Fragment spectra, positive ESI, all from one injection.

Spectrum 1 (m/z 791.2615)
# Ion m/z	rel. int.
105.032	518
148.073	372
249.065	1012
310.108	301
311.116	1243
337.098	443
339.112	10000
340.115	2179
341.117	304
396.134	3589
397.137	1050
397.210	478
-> Tentatively CN1C(=O)c2ccccc2-n2c(nc3ccccc3c2=O)C12OC2c1ccccc1 (C24H17N3O3, [2M+H]+). Another ion of the same compound would help confirm this. Confidence 0.68. Retention time: 4.3 min.
Assigned peaks: m/z 396.134 C24H18N3O3+; m/z 339.112 C22H15N2O2+; m/z 337.098 C22H13N2O2+; m/z 311.116 C21H15N2O+; m/z 249.065 C15H9N2O2+

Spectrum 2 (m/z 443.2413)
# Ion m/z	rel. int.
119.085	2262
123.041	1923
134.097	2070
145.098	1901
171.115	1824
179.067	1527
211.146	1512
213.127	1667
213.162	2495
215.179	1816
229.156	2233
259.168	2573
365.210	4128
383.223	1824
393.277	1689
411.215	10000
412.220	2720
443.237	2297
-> Ion formula probably C26H35O6+. Confidence 0.53. Retention time: 4.3 min.
Assigned peaks: m/z 443.237 precursor; m/z 411.215 C25H31O5+ loss of CH4O; m/z 383.223 C24H31O4+ loss of C2H4O2; m/z 365.210 C24H29O3+ loss of C2H6O3; m/z 259.168 C17H23O2+; m/z 215.179 C16H23+; m/z 213.162 C16H21+; m/z 213.127 C15H17O+; m/z 211.146 C16H19+; m/z 119.085 C9H11+

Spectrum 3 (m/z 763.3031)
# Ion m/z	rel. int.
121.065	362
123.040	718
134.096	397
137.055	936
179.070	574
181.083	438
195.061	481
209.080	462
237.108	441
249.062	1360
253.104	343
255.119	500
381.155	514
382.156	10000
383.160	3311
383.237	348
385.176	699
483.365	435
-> Tentatively Benzomalvin-A, CN1C(=O)c2ccccc2-n2c(nc3ccccc3c2=O)C1Cc1ccccc1 (C24H19N3O2, [2M+H]+). Another ion of the same compound would help confirm this. Confidence 0.56. Retention time: 4.6 min.
Assigned peaks: m/z 381.155 C20H21N4O4+; m/z 255.119 C9H15N6O3+; m/z 249.062 C10H9N4O4+; m/z 195.061 C6H7N6O2+; m/z 179.070 C10H11O3+; m/z 137.055 C3H9N2O4+

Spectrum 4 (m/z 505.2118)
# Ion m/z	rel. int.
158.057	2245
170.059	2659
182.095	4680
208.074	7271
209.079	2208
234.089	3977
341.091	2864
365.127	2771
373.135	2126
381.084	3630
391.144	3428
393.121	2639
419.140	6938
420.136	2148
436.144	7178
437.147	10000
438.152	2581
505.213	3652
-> Losses from the precursor: C5H8 to 437.147. Retention time: 4.6 min.

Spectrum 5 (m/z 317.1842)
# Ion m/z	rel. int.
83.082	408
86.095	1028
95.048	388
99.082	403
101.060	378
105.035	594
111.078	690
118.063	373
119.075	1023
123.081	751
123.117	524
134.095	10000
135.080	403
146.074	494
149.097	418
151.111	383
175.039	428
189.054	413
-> Ion formula probably C18H25N2O3+. A better scan would help confirm this. Confidence 0.87. Retention time: 4.6 min.
Assigned peaks: m/z 189.054 C11H9O3+; m/z 175.039 C10H7O3+; m/z 149.097 C10H13O+; m/z 135.080 C9H11O+; m/z 134.095 C9H12N+; m/z 123.117 C9H15+; m/z 123.081 C8H11O+
Chance of each structure for C18H26N2O4 [M+H-H2O]+: 28% Simplicilliumtide H, CCC(C)C(NC(C)=O)C(=O)N(C)C(Cc1ccccc1)C(=O)O; 4% CC(=O)NC(CC(C)C)C(=O)N(C)C(Cc1ccccc1)C(=O)O (in silico); 68% something else

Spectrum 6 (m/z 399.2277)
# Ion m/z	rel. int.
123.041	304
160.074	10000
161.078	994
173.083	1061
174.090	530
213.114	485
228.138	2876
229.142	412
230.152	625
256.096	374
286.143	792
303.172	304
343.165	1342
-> Ion formula probably C23H31N2O4+. Confidence 0.55. Retention time: 4.7 min.
Assigned peaks: m/z 343.165 C19H23N2O4+ loss of C4H8; m/z 286.143 C17H20NO3+; m/z 230.152 C15H20NO+; m/z 228.138 C15H18NO+; m/z 174.090 C11H12NO+; m/z 160.074 C10H10NO+

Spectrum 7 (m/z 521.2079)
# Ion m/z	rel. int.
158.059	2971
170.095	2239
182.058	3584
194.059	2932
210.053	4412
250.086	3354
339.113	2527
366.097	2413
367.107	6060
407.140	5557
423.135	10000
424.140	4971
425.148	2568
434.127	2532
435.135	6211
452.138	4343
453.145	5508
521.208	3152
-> Formula candidates: C32H29N2O5+, score 0.24; C24H33N4O7S+, score 0.10. Losses from the precursor: C5H8 to 453.145. Retention time: 4.7 min.

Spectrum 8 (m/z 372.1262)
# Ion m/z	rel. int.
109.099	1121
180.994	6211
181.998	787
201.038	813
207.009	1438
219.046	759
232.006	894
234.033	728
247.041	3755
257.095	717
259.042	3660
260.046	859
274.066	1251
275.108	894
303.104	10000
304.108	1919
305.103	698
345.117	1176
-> Formula candidates: C20H22NO4S+, score 0.63. If right, neutral C20H21NO4S, [M+H]+. Under C20H22NO4S+: assigned ions: 345.117 C19H21O4S+, 303.104 C17H19O3S+, 259.042 C14H11O3S+, 257.095 C19H13O+, 247.041 C13H11O3S+, 232.006 C11H6NO3S+, 219.046 C12H11O2S+, 207.009 C10H7O3S+, 201.038 C12H9OS+, 180.994 C8H5O3S+. Retention time: 4.8 min.

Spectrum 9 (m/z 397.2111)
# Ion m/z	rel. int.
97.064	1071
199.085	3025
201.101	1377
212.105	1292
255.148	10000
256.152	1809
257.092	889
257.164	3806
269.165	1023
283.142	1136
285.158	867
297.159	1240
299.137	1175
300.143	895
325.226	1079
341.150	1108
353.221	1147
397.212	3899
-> Formula candidates: C23H29N2O4+, score 0.63. If right, neutral C23H28N2O4, [M+H]+. Under C23H29N2O4+: fragment formulas: 353.221 C22H29N2O2+, 341.150 C19H21N2O4+, 325.226 C21H29N2O+, 299.137 C17H19N2O3+, 297.159 C18H21N2O2+, 285.158 C17H21N2O2+, 283.142 C17H19N2O2+, 269.165 C17H21N2O+, 257.164 C16H21N2O+, 257.092 C14H13N2O3+, 255.148 C16H19N2O+, 201.101 C12H13N2O+, 199.085 C12H11N2O+, 97.064 C6H9O+. Losses from the precursor: CO2 to 353.221, C4H8 to 341.150. Retention time: 4.9 min.

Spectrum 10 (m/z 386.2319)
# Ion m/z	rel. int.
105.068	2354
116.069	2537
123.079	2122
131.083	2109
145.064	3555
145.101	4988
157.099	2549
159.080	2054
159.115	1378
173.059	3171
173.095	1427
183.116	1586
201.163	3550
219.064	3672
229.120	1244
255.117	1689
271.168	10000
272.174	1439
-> Ion C23H32NO4+, likely [M+H]+ of C23H31NO4; structure open. A better scan would help confirm this. Confidence 0.74. Retention time: 4.9 min.
Assigned peaks: m/z 271.168 C18H23O2+; m/z 255.117 C20H15+; m/z 219.064 C12H11O4+; m/z 201.163 C15H21+; m/z 183.116 C14H15+; m/z 173.095 C12H13O+; m/z 173.059 C11H9O2+; m/z 159.080 C11H11O+; m/z 145.101 C11H13+; m/z 145.064 C10H9O+; m/z 123.079 C8H11O+; m/z 116.069 C5H10NO2+

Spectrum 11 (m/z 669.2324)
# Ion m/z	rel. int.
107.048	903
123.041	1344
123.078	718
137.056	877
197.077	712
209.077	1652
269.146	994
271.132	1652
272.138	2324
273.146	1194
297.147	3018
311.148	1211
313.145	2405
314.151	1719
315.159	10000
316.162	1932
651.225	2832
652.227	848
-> Formula candidates: C26H41N2O18+, score 0.12. Retention time: 5.0 min.

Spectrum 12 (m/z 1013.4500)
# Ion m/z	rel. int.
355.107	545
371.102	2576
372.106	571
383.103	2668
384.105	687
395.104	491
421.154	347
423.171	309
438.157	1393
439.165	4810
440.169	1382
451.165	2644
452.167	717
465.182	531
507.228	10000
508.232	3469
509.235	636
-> Tentatively Asperphenamate, O=C(NC(COC(=O)C(Cc1ccccc1)NC(=O)c1ccccc1)Cc1ccccc1)c1ccccc1 (C32H30N2O4, [2M+H]+). Another ion of the same compound would help confirm this. Confidence 0.70. Retention time: 5.1 min.
Assigned peaks: m/z 371.102 C22H15N2O4+; m/z 355.107 C22H15N2O3+

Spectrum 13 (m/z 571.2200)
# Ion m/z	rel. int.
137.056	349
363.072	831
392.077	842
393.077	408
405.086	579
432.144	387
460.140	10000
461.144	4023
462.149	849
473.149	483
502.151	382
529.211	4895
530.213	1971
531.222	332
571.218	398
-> Ion C34H32N2NaO5+, likely [M+Na]+ of C34H32N2O5; structure open. Class: Indoles and derivatives. Confidence 0.80. Retention time: 5.2 min.
Assigned peaks: m/z 571.218 precursor; m/z 393.077 C25H13O5+; m/z 363.072 C21H12N2NaO3+
Chance of each structure for C34H32N2O5 [M+Na]+: 14% C=CC(C)(C)n1cc(C2=C(O)C(=O)C(c3c(CC=C(C)C)[nH]c4ccccc34)=C(OC(C)=O)C2=O)c2ccccc21; 5% Asterriquinone SU-5500, CC(=O)OC1=C(c2c(CC=C(C)C)[nH]c3ccccc23)C(=O)C(O)=C(c2c(CC=C(C)C)[nH]c3ccccc23)C1=O; 5% ARQ monoacetate, C=CC(C)(C)n1cc(C2=C(O)C(=O)C(c3cn(C(C)(C)C=C)c4ccccc34)=C(OC(C)=O)C2=O)c2ccccc21; 4% C=CC(C)(C)n1cc(C2=C(OC(C)=O)C(=O)C(c3c[nH]c4c(CC=C(C)C)cccc34)=C(O)C2=O)c2ccccc21 (in silico); 72% something else

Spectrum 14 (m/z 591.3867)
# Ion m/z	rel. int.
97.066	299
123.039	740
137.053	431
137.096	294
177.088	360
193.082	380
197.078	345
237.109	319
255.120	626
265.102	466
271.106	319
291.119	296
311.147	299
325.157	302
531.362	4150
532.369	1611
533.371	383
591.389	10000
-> Ion formula probably C32H56NaO8+. Confidence 0.57. Retention time: 5.3 min.
Assigned peaks: m/z 591.389 precursor; m/z 531.362 C30H52NaO6+ loss of C2H4O2; m/z 291.119 C14H20NaO5+; m/z 197.078 C8H14NaO4+; m/z 193.082 C9H14NaO3+; m/z 177.088 C9H14NaO2+; m/z 137.096 C9H13O+; m/z 97.066 C6H9O+

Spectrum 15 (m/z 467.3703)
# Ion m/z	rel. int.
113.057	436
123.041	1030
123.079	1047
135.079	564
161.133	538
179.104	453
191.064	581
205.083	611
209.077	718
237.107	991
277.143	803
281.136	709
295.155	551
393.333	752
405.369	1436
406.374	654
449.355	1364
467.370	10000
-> Ion C26H52NaO5+, likely [M+Na]+ of C26H52O5; structure open. Another ion of the same compound would help confirm this. Confidence 0.73. Retention time: 5.6 min.
Assigned peaks: m/z 467.370 precursor; m/z 405.369 C25H50NaO2+ loss of CH2O3; m/z 179.104 C9H16NaO2+; m/z 161.133 C12H17+; m/z 135.079 C7H12NaO+; m/z 113.057 C4H10NaO2+

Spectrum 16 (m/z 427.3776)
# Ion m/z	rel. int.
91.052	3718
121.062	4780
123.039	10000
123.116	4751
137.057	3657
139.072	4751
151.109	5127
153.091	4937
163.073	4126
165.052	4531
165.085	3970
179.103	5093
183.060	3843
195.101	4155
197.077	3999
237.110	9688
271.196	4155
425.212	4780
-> Ion formula probably C26H51O4+. Another ion of the same compound would help confirm this. Much of the strong signal is not assigned to this ion. Retention time: 5.6 min.

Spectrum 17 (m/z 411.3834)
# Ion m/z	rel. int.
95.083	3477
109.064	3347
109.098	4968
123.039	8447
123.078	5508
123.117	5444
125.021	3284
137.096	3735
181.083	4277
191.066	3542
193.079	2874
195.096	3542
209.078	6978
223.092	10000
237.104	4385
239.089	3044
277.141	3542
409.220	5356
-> Ion formula probably C26H51O3+. A better scan would help confirm this. Much of the strong signal is not assigned to this ion. Retention time: 6.2 min.

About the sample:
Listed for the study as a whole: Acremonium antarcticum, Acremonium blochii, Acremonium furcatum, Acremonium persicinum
Instrument: impact HD
Preparation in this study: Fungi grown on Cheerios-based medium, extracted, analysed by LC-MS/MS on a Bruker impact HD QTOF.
Method: LC-MS/MS, Bruker impact HD
Medium: Cheerios-based medium
Dataset: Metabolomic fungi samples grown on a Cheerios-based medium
